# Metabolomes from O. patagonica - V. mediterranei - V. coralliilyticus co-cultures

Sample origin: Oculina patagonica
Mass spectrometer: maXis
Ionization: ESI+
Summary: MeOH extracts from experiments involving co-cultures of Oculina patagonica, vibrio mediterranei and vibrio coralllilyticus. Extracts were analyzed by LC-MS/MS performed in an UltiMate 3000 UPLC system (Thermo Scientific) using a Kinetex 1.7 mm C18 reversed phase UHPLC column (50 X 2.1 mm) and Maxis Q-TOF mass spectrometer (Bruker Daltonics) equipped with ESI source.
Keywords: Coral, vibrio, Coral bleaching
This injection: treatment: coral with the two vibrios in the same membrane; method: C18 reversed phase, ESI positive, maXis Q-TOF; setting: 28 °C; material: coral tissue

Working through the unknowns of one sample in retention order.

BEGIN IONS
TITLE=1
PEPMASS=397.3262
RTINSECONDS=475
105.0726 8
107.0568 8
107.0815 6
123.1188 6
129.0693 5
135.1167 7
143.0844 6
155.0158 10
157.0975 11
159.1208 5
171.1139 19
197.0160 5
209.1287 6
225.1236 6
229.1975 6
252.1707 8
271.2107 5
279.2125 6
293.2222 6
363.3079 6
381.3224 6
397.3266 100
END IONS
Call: Fragments with one fitting formula: 135.1167 C10H15+. Formula: undetermined. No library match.

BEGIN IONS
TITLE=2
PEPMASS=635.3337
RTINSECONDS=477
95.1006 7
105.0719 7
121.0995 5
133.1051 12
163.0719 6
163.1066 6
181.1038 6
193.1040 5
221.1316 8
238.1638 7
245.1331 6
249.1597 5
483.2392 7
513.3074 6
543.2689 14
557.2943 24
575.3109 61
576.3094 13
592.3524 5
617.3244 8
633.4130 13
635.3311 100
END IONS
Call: Precursor loses H2O to 617.3244, C2H4O2 to 575.3109. Fragments with one fitting formula: 163.1066 C6H15N2O3+. Formula candidates: C33H51N2O8S+ (78% of fragment height). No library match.

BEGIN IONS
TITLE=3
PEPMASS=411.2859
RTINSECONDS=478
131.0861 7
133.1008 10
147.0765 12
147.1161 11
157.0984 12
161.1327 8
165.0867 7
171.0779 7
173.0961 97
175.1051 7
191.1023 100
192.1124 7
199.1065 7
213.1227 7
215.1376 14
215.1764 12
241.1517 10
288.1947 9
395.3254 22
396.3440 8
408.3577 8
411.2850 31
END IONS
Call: Fragments with one fitting formula: 161.1327 C12H17+, 131.0861 C10H11+. Formula candidates: C22H39N2O5+ (75% of fragment height). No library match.

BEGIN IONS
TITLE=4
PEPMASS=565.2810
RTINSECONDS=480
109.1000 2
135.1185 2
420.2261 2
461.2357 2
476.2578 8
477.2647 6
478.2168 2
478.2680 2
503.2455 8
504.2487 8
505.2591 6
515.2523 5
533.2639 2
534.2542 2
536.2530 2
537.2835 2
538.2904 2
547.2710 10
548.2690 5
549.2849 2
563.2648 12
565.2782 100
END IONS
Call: Ion formula probably C34H37N4O4+. Class: Tetrapyrroles and derivatives.
Structure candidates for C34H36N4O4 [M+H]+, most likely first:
  C=CC1=C(C)c2cc3[nH]c(cc4nc(cc5[nH]c(cc1n2)c(C)c5C=C)C(C)=C4CCC(O)O)c(CCC(=O)O)c3C 0.06
  C=Cc1c2[nH]c(c1C)C=c1[nH]c(c(CCC(=O)O)c1C)=Cc1[nH]c(c(C)c1CCC(=O)O)C=c1[nH]c(c(C)c1C=C)=C2 0.04
  not listed 0.90
Peak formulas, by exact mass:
  109.1000 C8H13+
  420.2261 C25H30N3O3+
  461.2357 C30H29N4O+
  477.2647 C31H33N4O+ loss of C3H4O3
  503.2455 C32H31N4O2+ loss of C2H6O2
  505.2591 C32H33N4O2+ loss of C2H4O2
  536.2530 C33H34N3O4+ loss of CH3N
  537.2835 C33H37N4O3+ loss of CO
  547.2710 C34H35N4O3+ loss of H2O
  565.2782 C34H37N4O4+ (precursor)

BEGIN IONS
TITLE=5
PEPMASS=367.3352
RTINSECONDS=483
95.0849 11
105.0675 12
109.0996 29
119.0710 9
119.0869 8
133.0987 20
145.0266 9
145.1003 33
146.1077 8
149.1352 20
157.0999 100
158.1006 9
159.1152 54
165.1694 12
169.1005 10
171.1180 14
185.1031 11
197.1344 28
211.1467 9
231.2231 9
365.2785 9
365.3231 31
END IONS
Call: The ion is C27H43+. A better scan would help confirm this.

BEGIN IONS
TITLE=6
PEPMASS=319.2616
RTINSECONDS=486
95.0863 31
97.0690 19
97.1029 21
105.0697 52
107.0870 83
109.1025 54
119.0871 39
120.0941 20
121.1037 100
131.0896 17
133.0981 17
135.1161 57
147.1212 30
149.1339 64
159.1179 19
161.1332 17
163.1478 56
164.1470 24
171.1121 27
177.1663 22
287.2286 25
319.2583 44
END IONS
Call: Ion formula probably C21H35O2+.
Structure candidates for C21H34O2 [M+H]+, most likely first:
  CC(=O)OC1CCC2C3CCC4CCCCC4(C)C3CCC12C 0.14
  not listed 0.86
Peak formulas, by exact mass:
  95.0863 C7H11+
  105.0697 C8H9+
  107.0870 C8H11+
  109.1025 C8H13+
  135.1161 C10H15+
  149.1339 C11H17+
  159.1179 C12H15+
  161.1332 C12H17+
  163.1478 C12H19+

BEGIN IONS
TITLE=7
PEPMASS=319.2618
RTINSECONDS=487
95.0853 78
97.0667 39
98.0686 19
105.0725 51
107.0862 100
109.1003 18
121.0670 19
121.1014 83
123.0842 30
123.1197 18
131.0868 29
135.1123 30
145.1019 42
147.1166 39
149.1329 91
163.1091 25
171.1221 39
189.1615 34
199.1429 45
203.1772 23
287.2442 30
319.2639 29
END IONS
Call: Ion formula probably C21H35O2+. Some main peaks are unassigned, so the spectrum may be mixed.

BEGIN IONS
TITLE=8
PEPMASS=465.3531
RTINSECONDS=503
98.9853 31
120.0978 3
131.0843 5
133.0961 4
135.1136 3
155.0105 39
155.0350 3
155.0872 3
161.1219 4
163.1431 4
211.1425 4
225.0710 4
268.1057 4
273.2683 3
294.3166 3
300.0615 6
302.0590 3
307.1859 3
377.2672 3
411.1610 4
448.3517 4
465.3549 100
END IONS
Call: Fragments with one fitting formula: 163.1431 C7H19N2O2+, 133.0961 C5H13N2O2+. Formula: undetermined. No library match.

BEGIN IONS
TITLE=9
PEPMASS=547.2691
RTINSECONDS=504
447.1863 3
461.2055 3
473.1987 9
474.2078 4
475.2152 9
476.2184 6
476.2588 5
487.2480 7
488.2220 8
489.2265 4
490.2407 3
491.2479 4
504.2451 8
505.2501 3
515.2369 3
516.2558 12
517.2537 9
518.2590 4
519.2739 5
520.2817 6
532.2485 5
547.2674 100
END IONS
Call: Precursor loses CO to 519.2739, C2H4O2 to 487.2480. Formula: undetermined. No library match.

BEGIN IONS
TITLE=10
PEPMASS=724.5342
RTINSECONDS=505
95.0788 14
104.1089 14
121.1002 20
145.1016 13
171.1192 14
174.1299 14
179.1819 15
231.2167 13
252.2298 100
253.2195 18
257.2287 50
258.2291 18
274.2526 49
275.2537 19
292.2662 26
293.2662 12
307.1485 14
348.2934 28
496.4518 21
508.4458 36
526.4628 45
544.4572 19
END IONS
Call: Ion formula probably C41H74NO9+.
Peak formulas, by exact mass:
  121.1002 C9H13+
  145.1016 C11H13+
  257.2287 C19H29+
  274.2526 C19H32N+
  292.2662 C19H34NO+
  307.1485 C24H19+
  496.4518 C34H58NO+
  526.4628 C35H60NO2+
  544.4572 C31H62NO6+

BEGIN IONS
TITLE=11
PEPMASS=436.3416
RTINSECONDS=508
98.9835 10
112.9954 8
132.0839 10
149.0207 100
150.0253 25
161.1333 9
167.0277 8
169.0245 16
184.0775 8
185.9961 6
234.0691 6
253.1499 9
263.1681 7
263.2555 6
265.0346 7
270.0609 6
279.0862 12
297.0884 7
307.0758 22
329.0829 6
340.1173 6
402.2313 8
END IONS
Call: Ion formula probably C26H46NO4+. A better scan would help confirm this. Some main peaks are unassigned, so the spectrum may be mixed.

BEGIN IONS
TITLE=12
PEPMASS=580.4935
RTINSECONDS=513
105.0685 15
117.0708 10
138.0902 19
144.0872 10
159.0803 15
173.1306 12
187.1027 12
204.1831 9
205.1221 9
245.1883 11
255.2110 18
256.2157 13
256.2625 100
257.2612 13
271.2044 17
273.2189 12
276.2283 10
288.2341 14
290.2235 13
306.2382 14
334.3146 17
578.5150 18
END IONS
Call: Ion formula probably C35H66NO5+.
Peak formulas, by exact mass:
  117.0708 C9H9+
  138.0902 C8H12NO+
  159.0803 C11H11O+
  205.1221 C13H17O2+
  245.1883 C17H25O+
  255.2110 C19H27+
  256.2625 C16H34NO+
  271.2044 C19H27O+
  288.2341 C19H30NO+

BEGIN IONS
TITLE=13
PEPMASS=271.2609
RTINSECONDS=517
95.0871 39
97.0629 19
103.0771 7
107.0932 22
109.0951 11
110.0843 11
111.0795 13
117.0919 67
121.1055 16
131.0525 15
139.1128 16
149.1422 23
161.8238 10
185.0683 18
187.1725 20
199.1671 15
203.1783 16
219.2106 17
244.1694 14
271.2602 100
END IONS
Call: Formula: undetermined. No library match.

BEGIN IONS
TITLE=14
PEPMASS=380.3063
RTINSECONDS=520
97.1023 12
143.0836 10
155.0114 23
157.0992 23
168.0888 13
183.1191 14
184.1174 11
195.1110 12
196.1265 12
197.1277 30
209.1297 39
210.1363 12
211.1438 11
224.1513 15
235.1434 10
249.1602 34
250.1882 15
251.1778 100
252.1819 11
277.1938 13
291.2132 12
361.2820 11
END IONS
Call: Fragments with one fitting formula: 97.1023 C7H13+. Formula: undetermined. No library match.

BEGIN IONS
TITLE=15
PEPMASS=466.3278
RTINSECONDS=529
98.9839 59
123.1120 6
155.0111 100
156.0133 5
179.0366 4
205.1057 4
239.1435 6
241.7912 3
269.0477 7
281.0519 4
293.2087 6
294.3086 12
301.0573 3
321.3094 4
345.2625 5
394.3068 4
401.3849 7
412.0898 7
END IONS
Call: Ion formula probably C23H49NO6P+.
Peak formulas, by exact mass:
  98.9839 H4O4P+
  155.0111 C3H8O5P+
  239.1435 C17H19O+
  394.3068 C20H45NO4P+ loss of C3H4O2

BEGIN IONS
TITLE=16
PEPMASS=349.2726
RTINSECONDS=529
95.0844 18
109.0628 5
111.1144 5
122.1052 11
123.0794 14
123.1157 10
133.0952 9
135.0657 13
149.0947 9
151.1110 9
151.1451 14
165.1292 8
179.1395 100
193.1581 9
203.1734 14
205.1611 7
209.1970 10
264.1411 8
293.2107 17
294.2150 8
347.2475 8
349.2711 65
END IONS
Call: Ion formula probably C22H37O3+. Some main peaks are unassigned, so the spectrum may be mixed.

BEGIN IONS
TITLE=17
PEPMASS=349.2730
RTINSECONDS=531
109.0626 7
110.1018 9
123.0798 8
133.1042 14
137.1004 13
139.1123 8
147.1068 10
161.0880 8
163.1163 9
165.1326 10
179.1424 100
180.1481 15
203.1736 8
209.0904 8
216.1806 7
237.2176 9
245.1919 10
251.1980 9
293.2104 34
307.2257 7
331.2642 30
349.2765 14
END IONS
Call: C22H37O3+; most likely C22H36O3 as [M+H]+. No structure assigned.
Structure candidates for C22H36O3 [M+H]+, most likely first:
  CCCC=Cc1oc(CCCCCCCCCCC(=O)O)c(C)c1C 0.10
  12,15-Epoxy-13,14-dimethyleicosa-10,12,14-trienoic acid, CCCCCc1oc(C=CCCCCCCCCC(=O)O)c(C)c1C 0.05
  13-(5-pentylfuran-2-yl)tridec-8-enoic acid, CCCCCc1ccc(CCCCC=CCCCCCCC(=O)O)o1 0.04
  not listed 0.81
Peak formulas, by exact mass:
  123.0798 C8H11O+
  139.1123 C9H15O+
  179.1424 C12H19O+
  245.1919 C17H25O+
  293.2104 C18H29O3+ loss of C4H8
  307.2257 C19H31O3+ loss of C3H6
  331.2642 C22H35O2+ loss of H2O
  349.2765 C22H37O3+ (precursor)

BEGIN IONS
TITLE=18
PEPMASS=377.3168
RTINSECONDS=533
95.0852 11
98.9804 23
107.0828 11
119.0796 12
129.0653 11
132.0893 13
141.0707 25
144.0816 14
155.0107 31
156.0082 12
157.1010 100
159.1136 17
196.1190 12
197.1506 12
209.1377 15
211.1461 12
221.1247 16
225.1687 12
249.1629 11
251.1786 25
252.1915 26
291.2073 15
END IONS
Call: Ion formula probably C28H41+. A better scan would help confirm this. Some main peaks are unassigned, so the spectrum may be mixed.

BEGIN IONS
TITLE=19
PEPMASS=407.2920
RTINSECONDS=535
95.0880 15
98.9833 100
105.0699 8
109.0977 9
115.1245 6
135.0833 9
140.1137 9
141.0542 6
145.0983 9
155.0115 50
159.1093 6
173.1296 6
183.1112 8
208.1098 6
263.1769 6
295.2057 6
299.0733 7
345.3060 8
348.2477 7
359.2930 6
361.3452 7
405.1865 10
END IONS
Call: Ion formula probably C21H44O5P+.
Peak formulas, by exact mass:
  98.9833 H4O4P+
  105.0699 C8H9+
  155.0115 C3H8O5P+
  263.1769 C13H28O3P+
  295.2057 C14H32O4P+

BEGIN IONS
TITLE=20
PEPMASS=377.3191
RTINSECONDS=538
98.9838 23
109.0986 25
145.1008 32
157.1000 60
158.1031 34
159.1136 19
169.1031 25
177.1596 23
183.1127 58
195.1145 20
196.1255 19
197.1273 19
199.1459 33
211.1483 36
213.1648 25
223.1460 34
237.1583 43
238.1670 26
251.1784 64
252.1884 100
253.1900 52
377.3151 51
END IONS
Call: Formula candidates: C28H41+ (39% of fragment height). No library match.

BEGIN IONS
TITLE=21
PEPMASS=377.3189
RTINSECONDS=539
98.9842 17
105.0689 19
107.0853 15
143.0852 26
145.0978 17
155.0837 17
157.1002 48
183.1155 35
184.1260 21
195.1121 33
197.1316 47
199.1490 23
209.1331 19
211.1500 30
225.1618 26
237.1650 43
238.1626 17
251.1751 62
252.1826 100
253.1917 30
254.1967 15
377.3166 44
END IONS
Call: Ion formula probably C28H41+.

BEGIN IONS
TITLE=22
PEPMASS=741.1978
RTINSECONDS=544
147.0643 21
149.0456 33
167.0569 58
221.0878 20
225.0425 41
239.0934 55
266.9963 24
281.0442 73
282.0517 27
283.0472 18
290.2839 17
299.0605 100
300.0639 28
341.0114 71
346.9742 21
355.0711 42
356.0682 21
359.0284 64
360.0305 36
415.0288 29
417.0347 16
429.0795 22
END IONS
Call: Reads as siloxane background ion. A better scan would help confirm this.
